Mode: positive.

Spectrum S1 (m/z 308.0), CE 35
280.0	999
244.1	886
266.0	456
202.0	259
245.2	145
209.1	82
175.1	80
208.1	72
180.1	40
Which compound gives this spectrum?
Reads as inorganic or metal-containing ion. Estimated probability 0.80. Retention 4.1 min.

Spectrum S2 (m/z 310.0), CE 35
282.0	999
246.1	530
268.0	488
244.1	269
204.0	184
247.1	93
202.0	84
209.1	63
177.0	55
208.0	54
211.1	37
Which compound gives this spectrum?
Reads as inorganic or metal-containing ion. This scan alone may not settle the call. Estimated probability 0.78. Retention 4.1 min.

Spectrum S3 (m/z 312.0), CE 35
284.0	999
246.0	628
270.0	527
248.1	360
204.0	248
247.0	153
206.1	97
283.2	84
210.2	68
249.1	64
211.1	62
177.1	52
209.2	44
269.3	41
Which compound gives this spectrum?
Reads as inorganic or metal-containing ion. This scan alone may not settle the call. Estimated probability 0.78. Retention 4.1 min.

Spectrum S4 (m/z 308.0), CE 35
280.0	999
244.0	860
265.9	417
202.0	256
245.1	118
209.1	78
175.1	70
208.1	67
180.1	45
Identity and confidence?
Reads as inorganic or metal-containing ion. This scan alone may not settle the call. Estimated probability 0.78. Retention 4.1 min.

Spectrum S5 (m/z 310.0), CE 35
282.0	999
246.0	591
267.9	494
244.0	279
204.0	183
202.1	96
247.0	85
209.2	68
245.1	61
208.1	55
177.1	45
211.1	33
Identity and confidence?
Reads as inorganic or metal-containing ion. This scan alone may not settle the call. Estimated probability 0.78. Retention 4.1 min.

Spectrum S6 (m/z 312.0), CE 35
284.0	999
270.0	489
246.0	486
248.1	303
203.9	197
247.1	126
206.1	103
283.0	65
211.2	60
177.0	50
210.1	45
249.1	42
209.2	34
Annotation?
Reads as inorganic or metal-containing ion. This scan alone may not settle the call. Estimated probability 0.78. Retention 4.1 min.

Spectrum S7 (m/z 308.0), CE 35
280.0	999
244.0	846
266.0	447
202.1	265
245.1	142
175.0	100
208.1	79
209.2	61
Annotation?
Reads as inorganic or metal-containing ion. This scan alone may not settle the call. Estimated probability 0.78. Retention 4.1 min.

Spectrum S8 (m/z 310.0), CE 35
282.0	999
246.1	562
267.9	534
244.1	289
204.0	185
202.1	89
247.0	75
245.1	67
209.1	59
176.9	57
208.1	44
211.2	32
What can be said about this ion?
Reads as inorganic or metal-containing ion. This scan alone may not settle the call. Estimated probability 0.78. Retention 4.1 min.

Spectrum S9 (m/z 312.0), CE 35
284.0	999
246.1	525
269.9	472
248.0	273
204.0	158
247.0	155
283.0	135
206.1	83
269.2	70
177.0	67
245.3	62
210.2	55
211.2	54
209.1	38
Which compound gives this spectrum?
Reads as inorganic or metal-containing ion. This scan alone may not settle the call. Estimated probability 0.78. Retention 4.1 min.

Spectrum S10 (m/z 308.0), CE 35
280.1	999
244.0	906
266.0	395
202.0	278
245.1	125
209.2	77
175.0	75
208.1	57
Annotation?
Reads as inorganic or metal-containing ion. This scan alone may not settle the call. Estimated probability 0.78. Retention 4.2 min.

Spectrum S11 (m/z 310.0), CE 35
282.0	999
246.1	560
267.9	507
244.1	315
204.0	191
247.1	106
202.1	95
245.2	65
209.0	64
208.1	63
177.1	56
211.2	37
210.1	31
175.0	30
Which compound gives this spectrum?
Reads as inorganic or metal-containing ion. This scan alone may not settle the call. Estimated probability 0.78. Retention 4.2 min.

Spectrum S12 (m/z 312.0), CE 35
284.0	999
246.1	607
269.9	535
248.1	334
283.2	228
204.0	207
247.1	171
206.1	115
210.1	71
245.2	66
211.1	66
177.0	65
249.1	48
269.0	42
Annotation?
Reads as inorganic or metal-containing ion. This scan alone may not settle the call. Estimated probability 0.78. Retention 4.2 min.

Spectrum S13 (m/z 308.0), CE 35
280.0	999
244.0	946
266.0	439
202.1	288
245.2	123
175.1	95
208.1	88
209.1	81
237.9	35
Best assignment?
Reads as inorganic or metal-containing ion. This scan alone may not settle the call. Estimated probability 0.78. Retention 4.2 min.

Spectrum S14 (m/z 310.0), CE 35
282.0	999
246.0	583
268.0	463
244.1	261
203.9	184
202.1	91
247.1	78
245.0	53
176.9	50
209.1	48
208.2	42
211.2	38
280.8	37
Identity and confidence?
Reads as inorganic or metal-containing ion. This scan alone may not settle the call. Estimated probability 0.78. Retention 4.2 min.

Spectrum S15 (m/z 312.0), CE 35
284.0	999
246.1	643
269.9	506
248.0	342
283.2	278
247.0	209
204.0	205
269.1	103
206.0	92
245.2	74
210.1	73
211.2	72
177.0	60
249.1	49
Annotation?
Reads as inorganic or metal-containing ion. This scan alone may not settle the call. Estimated probability 0.78. Retention 4.2 min.

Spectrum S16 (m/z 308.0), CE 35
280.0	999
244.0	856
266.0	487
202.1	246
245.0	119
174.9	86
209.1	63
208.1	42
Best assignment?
Reads as inorganic or metal-containing ion. This scan alone may not settle the call. Estimated probability 0.78. Retention 4.2 min.

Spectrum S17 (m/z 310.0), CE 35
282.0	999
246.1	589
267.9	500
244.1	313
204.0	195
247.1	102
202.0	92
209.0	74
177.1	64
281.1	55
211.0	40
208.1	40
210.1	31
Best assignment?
Reads as inorganic or metal-containing ion. This scan alone may not settle the call. Estimated probability 0.78. Retention 4.2 min.

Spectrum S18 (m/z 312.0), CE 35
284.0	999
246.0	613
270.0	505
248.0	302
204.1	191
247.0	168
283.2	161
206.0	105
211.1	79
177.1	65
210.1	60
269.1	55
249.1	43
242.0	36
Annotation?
Reads as inorganic or metal-containing ion. This scan alone may not settle the call. Estimated probability 0.78. Retention 4.2 min.

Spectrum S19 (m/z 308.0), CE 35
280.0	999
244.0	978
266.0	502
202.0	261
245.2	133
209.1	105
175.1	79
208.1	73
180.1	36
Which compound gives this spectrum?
Reads as inorganic or metal-containing ion. This scan alone may not settle the call. Estimated probability 0.78. Retention 4.2 min.

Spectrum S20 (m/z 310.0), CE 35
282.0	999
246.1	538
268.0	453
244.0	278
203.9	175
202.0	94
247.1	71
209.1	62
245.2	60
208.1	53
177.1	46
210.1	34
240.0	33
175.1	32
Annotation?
Reads as inorganic or metal-containing ion. This scan alone may not settle the call. Estimated probability 0.78. Retention 4.2 min.

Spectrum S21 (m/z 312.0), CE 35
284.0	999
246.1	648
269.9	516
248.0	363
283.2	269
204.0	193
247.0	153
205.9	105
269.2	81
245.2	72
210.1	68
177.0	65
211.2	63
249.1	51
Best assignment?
Reads as inorganic or metal-containing ion. This scan alone may not settle the call. Estimated probability 0.78. Retention 4.2 min.

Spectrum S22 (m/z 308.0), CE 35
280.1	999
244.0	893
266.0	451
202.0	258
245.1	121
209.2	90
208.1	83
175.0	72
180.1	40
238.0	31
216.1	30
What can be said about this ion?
Reads as inorganic or metal-containing ion. This scan alone may not settle the call. Estimated probability 0.78. Retention 4.2 min.

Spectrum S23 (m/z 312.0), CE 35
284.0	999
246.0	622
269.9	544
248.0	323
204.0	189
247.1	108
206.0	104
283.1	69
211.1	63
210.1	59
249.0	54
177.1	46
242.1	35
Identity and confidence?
Reads as inorganic or metal-containing ion. This scan alone may not settle the call. Estimated probability 0.78. Retention 4.3 min.

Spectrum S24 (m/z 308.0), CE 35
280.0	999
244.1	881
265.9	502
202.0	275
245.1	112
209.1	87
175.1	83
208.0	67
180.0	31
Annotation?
Reads as inorganic or metal-containing ion. This scan alone may not settle the call. Estimated probability 0.78. Retention 4.3 min.

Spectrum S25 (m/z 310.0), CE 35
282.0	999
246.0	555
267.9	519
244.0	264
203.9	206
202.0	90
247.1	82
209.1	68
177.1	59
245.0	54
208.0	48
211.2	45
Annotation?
Reads as inorganic or metal-containing ion. This scan alone may not settle the call. Estimated probability 0.78. Retention 4.3 min.

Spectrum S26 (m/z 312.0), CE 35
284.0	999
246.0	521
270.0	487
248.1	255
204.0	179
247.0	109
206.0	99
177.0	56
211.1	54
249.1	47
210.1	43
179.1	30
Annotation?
Reads as inorganic or metal-containing ion. This scan alone may not settle the call. Estimated probability 0.78. Retention 4.3 min.

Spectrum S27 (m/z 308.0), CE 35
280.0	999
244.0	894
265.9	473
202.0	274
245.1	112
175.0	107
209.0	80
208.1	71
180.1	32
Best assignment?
Reads as inorganic or metal-containing ion. Estimated probability 0.80. Retention 4.3 min.

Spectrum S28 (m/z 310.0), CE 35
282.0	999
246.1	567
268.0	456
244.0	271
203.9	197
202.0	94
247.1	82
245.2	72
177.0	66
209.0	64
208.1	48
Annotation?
Reads as inorganic or metal-containing ion. This scan alone may not settle the call. Estimated probability 0.78. Retention 4.3 min.

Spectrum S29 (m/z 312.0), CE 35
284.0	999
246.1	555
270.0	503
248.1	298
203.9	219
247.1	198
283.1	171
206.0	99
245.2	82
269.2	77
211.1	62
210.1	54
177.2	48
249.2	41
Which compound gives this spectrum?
Reads as inorganic or metal-containing ion. This scan alone may not settle the call. Estimated probability 0.78. Retention 4.3 min.

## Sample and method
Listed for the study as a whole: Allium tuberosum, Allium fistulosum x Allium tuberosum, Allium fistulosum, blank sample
MS platform: LTQ-FT (Thermo Fisher Scientific)
This injection: organism: Allium tuberosum; tissue: leaf; cultivar: Kinumidori
Study: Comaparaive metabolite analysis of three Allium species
